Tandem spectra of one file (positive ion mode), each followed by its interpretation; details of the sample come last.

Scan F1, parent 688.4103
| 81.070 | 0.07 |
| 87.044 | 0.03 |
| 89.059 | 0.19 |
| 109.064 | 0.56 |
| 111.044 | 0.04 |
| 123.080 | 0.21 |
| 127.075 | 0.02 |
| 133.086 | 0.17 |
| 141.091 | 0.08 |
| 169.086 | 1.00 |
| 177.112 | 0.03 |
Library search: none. Ranked ion formulas (unconfirmed): C31H62NO15+, score 0.59. The first would be C31H58O15 as [M+NH4]+. Assuming C31H62NO15+: fragment formulas: 169.086 C9H13O3+, 141.091 C8H13O2+, 133.086 C6H13O3+, 123.080 C8H11O+, 109.064 C7H9O+, 89.059 C4H9O2+, 81.070 C6H9+. Elutes at 10.9 min.

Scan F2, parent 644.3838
| 81.070 | 0.05 | <C6H9+>
| 89.059 | 0.21 | <C4H9O2+>
| 109.064 | 0.55 | <C7H9O+>
| 111.044 | 0.04 |
| 123.080 | 0.16 | <C8H11O+>
| 127.075 | 0.02 |
| 133.086 | 0.19 | <C6H13O3+>
| 141.091 | 0.05 | <C8H13O2+>
| 151.075 | 0.03 |
| 169.086 | 1.00 | <C9H13O3+>
| 177.112 | 0.03 |
Best ion formula, uncertain: C29H58NO14+. Elutes at 10.6 min.

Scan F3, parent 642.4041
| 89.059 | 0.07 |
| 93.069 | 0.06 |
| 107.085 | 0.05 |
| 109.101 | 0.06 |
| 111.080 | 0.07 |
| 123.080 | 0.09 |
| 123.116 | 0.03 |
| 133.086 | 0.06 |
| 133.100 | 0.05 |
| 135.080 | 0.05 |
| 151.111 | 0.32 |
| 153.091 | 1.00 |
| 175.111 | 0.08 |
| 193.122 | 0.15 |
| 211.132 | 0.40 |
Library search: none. Ranked ion formulas (unconfirmed): C30H60NO13+, score 0.73. The first would be C30H56O13 as [M+NH4]+. Assuming C30H60NO13+: fragments: 211.132 C12H19O3+, 193.122 C12H17O2+, 175.111 C12H15O+, 153.091 C9H13O2+, 151.111 C10H15O+, 135.080 C9H11O+, 133.100 C10H13+, 133.086 C6H13O3+, 123.080 C8H11O+, 111.080 C7H11O+, 109.101 C8H13+, 107.085 C8H11+, 93.069 C7H9+, 89.059 C4H9O2+. Elutes at 10.8 min.

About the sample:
Acquired on: Q Exactive
Study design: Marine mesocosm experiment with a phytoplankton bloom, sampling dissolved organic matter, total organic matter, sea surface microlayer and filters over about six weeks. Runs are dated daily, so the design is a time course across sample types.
Run type: blank
Study: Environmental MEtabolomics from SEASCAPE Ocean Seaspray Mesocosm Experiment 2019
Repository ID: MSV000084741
